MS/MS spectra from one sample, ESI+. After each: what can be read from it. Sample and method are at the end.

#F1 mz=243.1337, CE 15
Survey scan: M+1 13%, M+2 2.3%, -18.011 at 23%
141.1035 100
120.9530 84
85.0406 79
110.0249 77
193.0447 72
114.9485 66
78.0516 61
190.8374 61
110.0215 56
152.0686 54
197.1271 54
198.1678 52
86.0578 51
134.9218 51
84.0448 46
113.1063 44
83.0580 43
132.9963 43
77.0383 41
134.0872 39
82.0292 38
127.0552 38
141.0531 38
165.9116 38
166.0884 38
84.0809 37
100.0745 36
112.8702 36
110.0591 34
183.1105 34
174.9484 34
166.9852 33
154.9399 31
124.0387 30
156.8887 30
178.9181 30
Tentative composition C11H19N2O4+. Much of the strong signal is not assigned to this ion. Retention time: 62 s.

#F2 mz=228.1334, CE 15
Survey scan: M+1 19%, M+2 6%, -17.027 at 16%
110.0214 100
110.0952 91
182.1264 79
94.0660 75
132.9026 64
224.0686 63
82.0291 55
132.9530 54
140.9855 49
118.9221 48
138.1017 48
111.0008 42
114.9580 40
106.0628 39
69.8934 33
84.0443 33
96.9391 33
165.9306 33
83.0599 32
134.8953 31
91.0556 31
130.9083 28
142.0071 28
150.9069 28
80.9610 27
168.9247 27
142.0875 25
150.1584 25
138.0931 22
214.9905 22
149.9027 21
No confident match or formula. Retention time: 69 s.

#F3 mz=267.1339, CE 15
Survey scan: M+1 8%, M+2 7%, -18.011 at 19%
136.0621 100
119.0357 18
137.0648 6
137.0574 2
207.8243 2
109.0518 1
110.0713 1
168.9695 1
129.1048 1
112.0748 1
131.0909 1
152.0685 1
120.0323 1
Composition C13H19N2O4+; not identified further. Class: Carboxylic acids and derivatives. This scan alone may not settle the call. Retention time: 70 s.
Candidates for C13H18N2O4 [M+H]+, with the chance of each: CC(=O)NC(CCCCn1ccc(=O)cc1)C(=O)O (in silico), p=0.10; CC(=O)NC(CCCC[n+]1cccc(O)c1)C(=O)[O-] (in silico), p=0.03; something else, p=0.87

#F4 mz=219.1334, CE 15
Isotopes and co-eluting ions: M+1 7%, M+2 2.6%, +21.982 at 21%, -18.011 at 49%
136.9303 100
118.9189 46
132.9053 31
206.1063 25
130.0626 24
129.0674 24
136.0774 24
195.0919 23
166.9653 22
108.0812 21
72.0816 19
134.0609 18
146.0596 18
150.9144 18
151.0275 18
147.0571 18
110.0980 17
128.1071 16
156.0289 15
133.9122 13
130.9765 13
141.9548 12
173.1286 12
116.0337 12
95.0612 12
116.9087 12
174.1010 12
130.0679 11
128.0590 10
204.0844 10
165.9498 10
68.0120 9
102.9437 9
Neutral losses: CH2O2 to 173.1286. Retention time: 70 s.

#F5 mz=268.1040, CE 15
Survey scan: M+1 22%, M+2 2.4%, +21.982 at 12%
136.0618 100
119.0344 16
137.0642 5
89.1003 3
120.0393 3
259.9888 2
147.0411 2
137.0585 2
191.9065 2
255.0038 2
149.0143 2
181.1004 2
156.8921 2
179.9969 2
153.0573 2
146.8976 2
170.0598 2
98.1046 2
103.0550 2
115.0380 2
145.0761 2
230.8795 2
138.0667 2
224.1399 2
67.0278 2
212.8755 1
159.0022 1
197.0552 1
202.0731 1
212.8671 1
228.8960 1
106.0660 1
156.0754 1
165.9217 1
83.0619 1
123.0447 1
Likely Adenosine, Nc1ncnc2c1ncn2C1OC(CO)C(O)C1O (C10H13N5O4, [M+H]+). Retention time: 72 s.
Candidates for C10H13N5O4 [M+H]+, with the chance of each: Adenosine, Nc1ncnc2c1ncn2C1OC(CO)C(O)C1O, p=0.72; something else, p=0.28
Peaks: m/z 136.0618 C5H6N5+ protonated adenine

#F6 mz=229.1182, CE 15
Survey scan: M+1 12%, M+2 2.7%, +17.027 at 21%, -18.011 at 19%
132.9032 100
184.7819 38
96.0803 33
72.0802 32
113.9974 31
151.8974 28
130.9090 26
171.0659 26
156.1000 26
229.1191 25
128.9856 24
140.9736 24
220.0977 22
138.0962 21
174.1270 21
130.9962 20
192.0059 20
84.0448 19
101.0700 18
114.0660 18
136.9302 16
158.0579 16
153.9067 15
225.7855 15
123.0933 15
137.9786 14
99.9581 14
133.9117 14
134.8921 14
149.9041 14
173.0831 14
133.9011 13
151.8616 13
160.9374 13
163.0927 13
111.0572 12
Tentative composition C10H17N2O4+. This spectrum alone may not be enough to confirm it. Much of the strong signal is not assigned to this ion. Retention time: 73 s.

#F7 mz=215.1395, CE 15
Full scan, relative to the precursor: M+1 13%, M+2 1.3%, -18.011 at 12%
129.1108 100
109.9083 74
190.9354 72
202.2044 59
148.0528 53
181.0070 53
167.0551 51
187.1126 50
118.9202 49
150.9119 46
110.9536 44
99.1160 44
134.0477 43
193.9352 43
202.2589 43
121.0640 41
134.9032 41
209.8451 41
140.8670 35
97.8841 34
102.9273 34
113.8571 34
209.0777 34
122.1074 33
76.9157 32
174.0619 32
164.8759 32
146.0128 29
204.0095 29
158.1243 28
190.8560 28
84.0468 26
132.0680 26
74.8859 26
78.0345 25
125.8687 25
Not annotated. Retention time: 80 s.

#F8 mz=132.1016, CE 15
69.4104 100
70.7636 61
Composition C6H14NO2+; not identified further. This scan alone may not settle the call. Much of the strong signal is not assigned to this ion. The spectrum may be mixed. Retention time: 81 s.

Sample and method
MS platform: Waters SYNAPT G2-S
